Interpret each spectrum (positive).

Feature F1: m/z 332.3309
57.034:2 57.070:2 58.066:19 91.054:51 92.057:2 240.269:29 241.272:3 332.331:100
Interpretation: Likely Benzyl-dimethyl-tetradecylammonium, CCCCCCCCCCCCCC[N+](C)(C)Cc1ccccc1 or a close isomer (C23H42N, [M]+). Likely class: Benzene and substituted derivatives. Estimated probability 0.86. Retention time: 292 s.
Candidates for C23H42N [M]+, with the chance of each: Benzyl-dimethyl-tetradecylammonium, CCCCCCCCCCCCCC[N+](C)(C)Cc1ccccc1: 86%; something else: 14%
Peak formulas, by exact mass: 332.331 C23H42N+ precursor; 240.269 C16H34N+ loss of C7H8; 91.054 C7H7+; 58.066 C3H8N+

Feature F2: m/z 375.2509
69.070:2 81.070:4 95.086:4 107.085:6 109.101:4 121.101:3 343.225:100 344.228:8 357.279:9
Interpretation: Ion C21H36NaO4+, likely [M+Na]+ of C21H36O4; structure open. A better scan would help confirm this. Estimated probability 0.88. Retention time: 303 s.
Peak formulas, by exact mass: 343.225 C20H32NaO3+ loss of CH4O; 109.101 C8H13+; 107.085 C8H11+; 81.070 C6H9+

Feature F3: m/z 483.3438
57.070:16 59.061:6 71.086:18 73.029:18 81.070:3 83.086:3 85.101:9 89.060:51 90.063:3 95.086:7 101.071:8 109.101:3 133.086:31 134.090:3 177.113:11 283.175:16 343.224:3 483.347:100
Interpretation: Best ion formula, uncertain: C29H48NaO4+. This spectrum alone may not be enough to confirm it. Estimated probability 0.59. Retention time: 303 s.
Peak formulas, by exact mass: 483.347 C29H48NaO4+ precursor; 343.224 C20H32NaO3+; 109.101 C8H13+; 95.086 C7H11+; 85.101 C6H13+; 83.086 C6H11+; 81.070 C6H9+; 73.029 C3H5O2+; 71.086 C5H11+; 57.070 C4H9+

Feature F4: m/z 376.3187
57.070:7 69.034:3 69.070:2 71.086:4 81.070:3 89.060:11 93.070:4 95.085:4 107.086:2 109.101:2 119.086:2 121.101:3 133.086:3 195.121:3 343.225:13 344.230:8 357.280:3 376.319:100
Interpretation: Best ion formula, uncertain: C24H42NO2+. A better scan would help confirm this. Estimated probability 0.79. Retention time: 302 s.
Peak formulas, by exact mass: 376.319 C24H42NO2+ precursor; 121.101 C9H13+; 119.086 C9H11+; 109.101 C8H13+; 107.086 C8H11+; 95.085 C7H11+; 93.070 C7H9+; 81.070 C6H9+; 71.086 C5H11+; 69.070 C5H9+; 69.034 C4H5O+; 57.070 C4H9+

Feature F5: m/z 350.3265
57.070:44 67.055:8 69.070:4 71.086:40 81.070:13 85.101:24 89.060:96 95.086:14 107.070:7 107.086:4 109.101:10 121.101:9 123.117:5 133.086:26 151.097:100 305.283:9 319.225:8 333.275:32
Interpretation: Tentatively 2-[2-(2-tridecoxyethoxy)ethoxy]ethanol, CCCCCCCCCCCCCOCCOCCOCCO or a related isomer (C19H40O4, [M+NH4]+). Likely class: Organooxygen compounds. Estimated probability 0.55. Retention time: 303 s.
Candidates for C19H40O4 [M+NH4]+, with the chance of each: 2-[2-(2-tridecoxyethoxy)ethoxy]ethanol, CCCCCCCCCCCCCOCCOCCOCCO: 55%; 2-[2-[2-(11-methyldodecoxy)ethoxy]ethoxy]ethanol, CC(C)CCCCCCCCCCOCCOCCOCCO: 7%; something else: 38%
Peak formulas, by exact mass: 151.097 C6H15O4+; 123.117 C9H15+; 121.101 C9H13+; 109.101 C8H13+; 107.086 C8H11+; 107.070 C4H11O3+; 95.086 C7H11+; 85.101 C6H13+; 81.070 C6H9+; 71.086 C5H11+; 69.070 C5H9+; 67.055 C5H7+; 57.070 C4H9+

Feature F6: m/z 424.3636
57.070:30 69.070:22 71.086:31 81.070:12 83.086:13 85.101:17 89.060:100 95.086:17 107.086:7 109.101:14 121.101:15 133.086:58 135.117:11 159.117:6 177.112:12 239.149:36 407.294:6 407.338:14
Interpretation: Tentatively Laureth-5, CCCCCCCCCCCCOCCOCCOCCOCCOCCO or a related isomer (C22H46O6, [M+NH4]+). Likely class: Organooxygen compounds. Estimated probability 0.66. Retention time: 297 s.
Candidates for C22H46O6 [M+NH4]+, with the chance of each: Laureth-5, CCCCCCCCCCCCOCCOCCOCCOCCOCCO: 66%; CCCCCC(C)CCCCCOCCOCCOCCOCCOCCO: 7%; CCCCCCCCC(C)CCOCCOCCOCCOCCOCCO: 6%; CCCCCCC(C)CCCCOCCOCCOCCOCCOCCO: 3%; something else: 18%
Peak formulas, by exact mass: 407.338 C22H47O6+ loss of NH3; 239.149 C10H23O6+; 159.117 C12H15+; 135.117 C10H15+; 121.101 C9H13+; 109.101 C8H13+; 107.086 C8H11+; 95.086 C7H11+; 85.101 C6H13+; 83.086 C6H11+; 81.070 C6H9+; 71.086 C5H11+; 69.070 C5H9+; 57.070 C4H9+

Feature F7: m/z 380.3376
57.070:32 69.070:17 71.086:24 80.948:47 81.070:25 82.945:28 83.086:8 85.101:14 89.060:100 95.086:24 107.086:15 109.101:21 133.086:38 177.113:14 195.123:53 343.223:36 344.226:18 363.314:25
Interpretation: Tentatively 3,6,9,12-Tetraoxatetracosan-1-ol, CCCCCCCCCCCCOCCOCCOCCOCCO or a related isomer (C20H42O5, [M+NH4]+). Likely class: Organooxygen compounds. Estimated probability 0.52. Retention time: 298 s.
Candidates for C20H42O5 [M+NH4]+, with the chance of each: 3,6,9,12-Tetraoxatetracosan-1-ol, CCCCCCCCCCCCOCCOCCOCCOCCO: 52%; something else: 48%
Peak formulas, by exact mass: 195.123 C8H19O5+; 109.101 C8H13+; 107.086 C8H11+; 95.086 C7H11+; 85.101 C6H13+; 83.086 C6H11+; 81.070 C6H9+; 71.086 C5H11+; 69.070 C5H9+; 57.070 C4H9+

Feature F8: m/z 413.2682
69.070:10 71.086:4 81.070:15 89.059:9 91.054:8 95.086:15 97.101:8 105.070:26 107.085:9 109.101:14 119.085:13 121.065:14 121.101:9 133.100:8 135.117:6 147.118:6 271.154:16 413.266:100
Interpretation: Low-mass fragments fit 147.118 C11H15+, 135.117 C10H15+, 133.100 C10H13+, 121.101 C9H13+, 121.065 C8H9O+, 119.085 C9H11+, 109.101 C8H13+, 107.085 C8H11+, 105.070 C8H9+, 97.101 C7H13+, 95.086 C7H11+, 91.054 C7H7+, 89.059 C4H9O2+, 81.070 C6H9+, 71.086 C5H11+, 69.070 C5H9+. Often a marker: 91.054 (benzyl or tropylium), 89.059 (polyethylene glycol unit); isomers are possible. No confident formula. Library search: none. Retention time: 290 s.

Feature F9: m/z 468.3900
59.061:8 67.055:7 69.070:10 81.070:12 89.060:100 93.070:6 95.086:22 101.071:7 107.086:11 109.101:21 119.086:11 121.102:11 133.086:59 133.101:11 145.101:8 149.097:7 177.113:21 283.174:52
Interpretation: Ion C24H54NO7+, likely [M+NH4]+ of C24H50O7; structure open. Estimated probability 0.71. Retention time: 292 s.
Candidates for C24H50O7 [M+NH4]+, with the chance of each: Hexaethylene glycol monododecyl ether, CCCCCCCCCCCCOCCOCCOCCOCCOCCOCCO: 52%; something else: 48%
Peak formulas, by exact mass: 283.174 C12H27O7+; 145.101 C11H13+; 133.101 C10H13+; 121.102 C9H13+; 119.086 C9H11+; 109.101 C8H13+; 107.086 C8H11+; 95.086 C7H11+; 93.070 C7H9+; 81.070 C6H9+; 69.070 C5H9+; 67.055 C5H7+

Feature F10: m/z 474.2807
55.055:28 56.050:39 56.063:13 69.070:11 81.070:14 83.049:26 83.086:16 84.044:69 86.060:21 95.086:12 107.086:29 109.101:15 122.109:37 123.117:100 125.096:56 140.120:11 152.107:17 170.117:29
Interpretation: Ion C22H40N3O8+, likely [M+NH4]+ of C22H36N2O8; structure open. This ion alone may not settle the call. Estimated probability 0.85. Retention time: 293 s.
Peak formulas, by exact mass: 170.117 C9H16NO2+; 152.107 C9H14NO+; 125.096 C8H13O+; 123.117 C9H15+; 109.101 C8H13+; 107.086 C8H11+; 95.086 C7H11+; 86.060 C4H8NO+; 84.044 C4H6NO+; 83.086 C6H11+; 83.049 C5H7O+; 81.070 C6H9+; 69.070 C5H9+; 56.050 C3H6N+; 55.055 C4H7+

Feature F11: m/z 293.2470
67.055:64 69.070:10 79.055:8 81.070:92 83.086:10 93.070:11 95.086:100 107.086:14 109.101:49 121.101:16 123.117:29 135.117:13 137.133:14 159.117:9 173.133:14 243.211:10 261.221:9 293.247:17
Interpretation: A weak lead: FA 18:3 methyl ester, C19H32O2, [M+H]+. Estimated probability 0.59. Retention time: 301 s.
Peak formulas, by exact mass: 293.247 C19H33O2+ precursor; 261.221 C18H29O+ loss of CH4O; 243.211 C18H27+ loss of CH6O2; 159.117 C12H15+; 137.133 C10H17+; 135.117 C10H15+; 123.117 C9H15+; 121.101 C9H13+; 109.101 C8H13+; 107.086 C8H11+; 95.086 C7H11+; 93.070 C7H9+; 83.086 C6H11+; 81.070 C6H9+; 79.055 C6H7+; 69.070 C5H9+; 67.055 C5H7+

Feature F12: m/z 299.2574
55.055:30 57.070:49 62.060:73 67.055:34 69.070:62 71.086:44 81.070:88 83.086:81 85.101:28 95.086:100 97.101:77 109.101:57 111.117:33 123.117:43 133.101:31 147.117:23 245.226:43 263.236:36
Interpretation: Ion C18H35O3+, likely [M+H]+ of C18H34O3; structure open. Likely class: Fatty Acyls. Estimated probability 0.83. Retention time: 300 s.
Candidates for C18H34O3 [M+H]+, with the chance of each: 9-Oxooctadecanoic acid, CCCCCCCCCC(=O)CCCCCCCC(=O)O: 30%; 10-Oxooctadecanoic acid, CCCCCCCCC(=O)CCCCCCCCC(=O)O: 5%; FA 18:1+1O, CCCCCCCCC1OC1CCCCCCCC(=O)O: 4%; something else: 61%
Peak formulas, by exact mass: 263.236 C18H31O+ loss of 2 H2O; 245.226 C18H29+ loss of 3 H2O; 147.117 C11H15+; 133.101 C10H13+; 123.117 C9H15+; 111.117 C8H15+; 109.101 C8H13+; 97.101 C7H13+; 95.086 C7H11+; 85.101 C6H13+; 83.086 C6H11+; 81.070 C6H9+; 71.086 C5H11+; 69.070 C5H9+; 67.055 C5H7+; 57.070 C4H9+; 55.055 C4H7+

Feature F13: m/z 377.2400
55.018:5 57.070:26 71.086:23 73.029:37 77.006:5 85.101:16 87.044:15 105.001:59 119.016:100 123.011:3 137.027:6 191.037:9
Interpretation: Low-mass fragments fit 87.044 C4H7O2+, 85.101 C6H13+, 73.029 C3H5O2+, 71.086 C5H11+, 57.070 C4H9+, 55.018 C3H3O+. No confident formula. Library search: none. Retention time: 294 s.

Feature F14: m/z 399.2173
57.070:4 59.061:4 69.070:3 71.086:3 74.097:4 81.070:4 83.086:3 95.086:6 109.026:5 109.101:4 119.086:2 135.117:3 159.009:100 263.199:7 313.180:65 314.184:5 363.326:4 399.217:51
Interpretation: Best ion formula, uncertain: C19H36NaO5S+. Estimated probability 0.71. Retention time: 295 s.
Peak formulas, by exact mass: 399.217 C19H36NaO5S+ precursor; 313.180 C15H30NaO3S+ loss of C4H6O2; 263.199 C15H28NaO2+; 109.101 C8H13+; 109.026 C4H6NaO2+; 95.086 C7H11+; 81.070 C6H9+

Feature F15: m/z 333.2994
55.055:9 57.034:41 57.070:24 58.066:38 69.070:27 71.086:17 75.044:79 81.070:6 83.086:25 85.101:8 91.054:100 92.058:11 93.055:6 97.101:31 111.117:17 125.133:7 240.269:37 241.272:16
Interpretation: Best ion formula, uncertain: C19H41O4+. Estimated probability 0.60. Retention time: 296 s.
Candidates for C19H40O4 [M+H]+, with the chance of each: 3-(1-hydroxyhexadecan-2-yloxy)propane-1,2-diol, CCCCCCCCCCCCCCC(CO)OCC(O)CO: 14%; 1-O-(2R-hydroxy-hexadecyl)-glycerol, CCCCCCCCCCCCCCC(O)COCC(O)CO: 11%; 1-O-(1-hydroxyhexadecyl)-glycerol, CCCCCCCCCCCCCCCC(O)OCC(O)CO: 6%; 3-(1-hydroxyhexadecan-6-yloxy)propane-1,2-diol, CCCCCCCCCCC(CCCCCO)OCC(O)CO: 6%; 3-(2-tetradecoxyethoxy)propane-1,2-diol, CCCCCCCCCCCCCCOCCOCC(O)CO: 3%; something else: 60%
Peak formulas, by exact mass: 125.133 C9H17+; 111.117 C8H15+; 97.101 C7H13+; 93.055 C3H9O3+; 91.054 C7H7+; 85.101 C6H13+; 83.086 C6H11+; 81.070 C6H9+; 75.044 C3H7O2+; 71.086 C5H11+; 69.070 C5H9+; 57.070 C4H9+; 57.034 C3H5O+; 55.055 C4H7+

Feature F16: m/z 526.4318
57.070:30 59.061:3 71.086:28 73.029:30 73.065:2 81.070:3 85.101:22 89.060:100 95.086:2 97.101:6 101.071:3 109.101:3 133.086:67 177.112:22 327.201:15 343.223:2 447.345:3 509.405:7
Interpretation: Tentatively CCCCCCCCCCCCCOCCOCCOCCOCCOCCOCCOCCO or a related isomer (C27H56O8, [M+NH4]+). Likely class: Organooxygen compounds. Estimated probability 0.69. Retention time: 300 s.
Candidates for C27H56O8 [M+NH4]+, with the chance of each: CCCCCCCCCCCCCOCCOCCOCCOCCOCCOCCOCCO: 69%; CC(C)CCCCCCCCCCOCCOCCOCCOCCOCCOCCOCCO: 4%; something else: 27%
Peak formulas, by exact mass: 509.405 C27H57O8+ loss of NH3; 327.201 C14H31O8+; 97.101 C7H13+; 85.101 C6H13+; 73.029 C3H5O2+; 71.086 C5H11+; 57.070 C4H9+

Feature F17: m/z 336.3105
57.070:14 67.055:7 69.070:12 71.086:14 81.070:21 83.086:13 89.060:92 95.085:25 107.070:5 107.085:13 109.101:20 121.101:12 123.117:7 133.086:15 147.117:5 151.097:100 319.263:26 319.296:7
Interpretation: Likely Triethylene Glycol Monododecyl Ether, CCCCCCCCCCCCOCCOCCOCCO or a close isomer (C18H38O4, [M+NH4]+). Likely class: Organooxygen compounds. Estimated probability 0.80. Retention time: 294 s.
Candidates for C18H38O4 [M+NH4]+, with the chance of each: Triethylene Glycol Monododecyl Ether, CCCCCCCCCCCCOCCOCCOCCO: 49%; something else: 51%
Peak formulas, by exact mass: 151.097 C6H15O4+; 147.117 C11H15+; 123.117 C9H15+; 121.101 C9H13+; 109.101 C8H13+; 107.085 C8H11+; 107.070 C4H11O3+; 95.085 C7H11+; 83.086 C6H11+; 81.070 C6H9+; 71.086 C5H11+; 69.070 C5H9+; 67.055 C5H7+; 57.070 C4H9+

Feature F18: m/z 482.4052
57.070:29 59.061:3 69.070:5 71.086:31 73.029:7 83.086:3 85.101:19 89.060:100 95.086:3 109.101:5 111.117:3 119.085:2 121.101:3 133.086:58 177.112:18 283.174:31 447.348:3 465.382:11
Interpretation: Ion C25H56NO7+, likely [M+NH4]+ of C25H52O7; structure open. Likely class: Organooxygen compounds. Estimated probability 0.86. Retention time: 301 s.
Candidates for C25H52O7 [M+NH4]+, with the chance of each: CCCCCCCCCCCCCOCCOCCOCCOCCOCCOCCO: 28%; CCCCCCCCCCCC(C)OCCOCCOCCOCCOCCOCCO (in silico): 6%; something else: 66%
Peak formulas, by exact mass: 283.174 C12H27O7+; 109.101 C8H13+; 85.101 C6H13+; 73.029 C3H5O2+; 71.086 C5H11+; 69.070 C5H9+; 57.070 C4H9+

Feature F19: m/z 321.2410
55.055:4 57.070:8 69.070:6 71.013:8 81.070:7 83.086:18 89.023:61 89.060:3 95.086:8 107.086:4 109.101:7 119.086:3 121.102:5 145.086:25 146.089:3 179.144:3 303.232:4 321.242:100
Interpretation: Composition C20H33O3+; not identified further. A better scan would help confirm this. Estimated probability 0.92. Retention time: 298 s.
Peak formulas, by exact mass: 321.242 C20H33O3+ precursor; 303.232 C20H31O2+ loss of H2O; 179.144 C12H19O+; 145.086 C7H13O3+; 121.102 C9H13+; 119.086 C9H11+; 109.101 C8H13+; 107.086 C8H11+; 95.086 C7H11+; 89.023 C3H5O3+; 83.086 C6H11+; 81.070 C6H9+; 71.013 C3H3O2+; 69.070 C5H9+; 57.070 C4H9+; 55.055 C4H7+

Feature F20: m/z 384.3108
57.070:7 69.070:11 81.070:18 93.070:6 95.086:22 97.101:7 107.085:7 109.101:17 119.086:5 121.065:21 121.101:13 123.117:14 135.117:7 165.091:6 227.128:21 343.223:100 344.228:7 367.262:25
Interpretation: Ion C22H42NO4+, likely [M+NH4]+ of C22H38O4; structure open. A better scan would help confirm this. Estimated probability 0.70. Retention time: 298 s.
Peak formulas, by exact mass: 227.128 C12H19O4+; 165.091 C10H13O2+; 135.117 C10H15+; 123.117 C9H15+; 121.101 C9H13+; 121.065 C8H9O+; 119.086 C9H11+; 109.101 C8H13+; 107.085 C8H11+; 97.101 C7H13+; 95.086 C7H11+; 93.070 C7H9+; 81.070 C6H9+; 69.070 C5H9+; 57.070 C4H9+

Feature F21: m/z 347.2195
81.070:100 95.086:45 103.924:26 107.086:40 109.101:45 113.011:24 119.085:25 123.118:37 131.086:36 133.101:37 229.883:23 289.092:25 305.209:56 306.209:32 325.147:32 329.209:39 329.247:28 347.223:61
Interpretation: Best ion formula, uncertain: C21H31O4+. A better scan would help confirm this. Estimated probability 0.85. Retention time: 304 s.
Peak formulas, by exact mass: 347.223 C21H31O4+ precursor; 133.101 C10H13+; 131.086 C10H11+; 123.118 C9H15+; 119.085 C9H11+; 109.101 C8H13+; 107.086 C8H11+; 95.086 C7H11+; 81.070 C6H9+

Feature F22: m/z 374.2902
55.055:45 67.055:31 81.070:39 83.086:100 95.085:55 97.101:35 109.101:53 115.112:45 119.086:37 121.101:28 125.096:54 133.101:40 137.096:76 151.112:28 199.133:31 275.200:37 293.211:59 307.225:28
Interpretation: Ion C20H40NO5+, likely [M+NH4]+ of C20H36O5; structure open. Estimated probability 0.81. Retention time: 290 s.
Peak formulas, by exact mass: 307.225 C19H31O3+ loss of CH9NO2; 293.211 C18H29O3+ loss of C2H11NO2; 275.200 C18H27O2+ loss of C2H13NO3; 199.133 C11H19O3+; 151.112 C10H15O+; 137.096 C9H13O+; 133.101 C10H13+; 125.096 C8H13O+; 121.101 C9H13+; 119.086 C9H11+; 115.112 C7H15O+; 109.101 C8H13+; 97.101 C7H13+; 95.085 C7H11+; 83.086 C6H11+; 81.070 C6H9+; 67.055 C5H7+; 55.055 C4H7+

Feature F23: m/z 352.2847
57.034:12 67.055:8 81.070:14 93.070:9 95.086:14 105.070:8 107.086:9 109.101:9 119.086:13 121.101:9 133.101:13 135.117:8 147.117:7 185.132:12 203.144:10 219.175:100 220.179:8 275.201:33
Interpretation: Ion C21H38NO3+, likely [M+NH4]+ of C21H34O3; structure open. Estimated probability 0.77. Retention time: 295 s.
Peak formulas, by exact mass: 275.201 C18H27O2+ loss of C3H11NO; 219.175 C15H23O+; 185.132 C14H17+; 147.117 C11H15+; 135.117 C10H15+; 133.101 C10H13+; 121.101 C9H13+; 119.086 C9H11+; 109.101 C8H13+; 107.086 C8H11+; 105.070 C8H9+; 95.086 C7H11+; 93.070 C7H9+; 81.070 C6H9+; 67.055 C5H7+; 57.034 C3H5O+

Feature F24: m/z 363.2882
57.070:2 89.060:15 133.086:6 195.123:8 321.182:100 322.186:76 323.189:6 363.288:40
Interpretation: Composition C23H39O3+; not identified further. A better scan would help confirm this. Much of the strong signal is not assigned to this ion. Retention time: 292 s.

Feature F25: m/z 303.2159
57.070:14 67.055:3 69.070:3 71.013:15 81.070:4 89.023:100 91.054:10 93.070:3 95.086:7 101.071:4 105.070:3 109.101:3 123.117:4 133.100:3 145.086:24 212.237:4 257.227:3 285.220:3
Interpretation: [M+H]+ of C16H30O5; best candidate, uncertain: dibutyl 2-butoxybutanedioate, CCCCOC(=O)CC(OCCCC)C(=O)OCCCC. Estimated probability 0.57. Retention time: 299 s.
Candidates for C16H30O5 [M+H]+, with the chance of each: dibutyl 2-butoxybutanedioate, CCCCOC(=O)CC(OCCCC)C(=O)OCCCC: 57%; bis(2-methylpropyl) 2-(2-methylpropoxy)butanedioate, CC(C)COC(=O)CC(OCC(C)C)C(=O)OCC(C)C: 9%; something else: 34%
Peak formulas, by exact mass: 145.086 C7H13O3+; 95.086 C7H11+; 91.054 C7H7+; 89.023 C3H5O3+; 71.013 C3H3O2+; 57.070 C4H9+

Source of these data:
Source given for the study: environmental samples
Acquired on: Q Exactive
Preparation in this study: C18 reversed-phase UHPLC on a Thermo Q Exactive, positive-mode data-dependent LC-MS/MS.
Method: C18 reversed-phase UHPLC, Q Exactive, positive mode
Title: EMP 500 Metabolomics
Keywords: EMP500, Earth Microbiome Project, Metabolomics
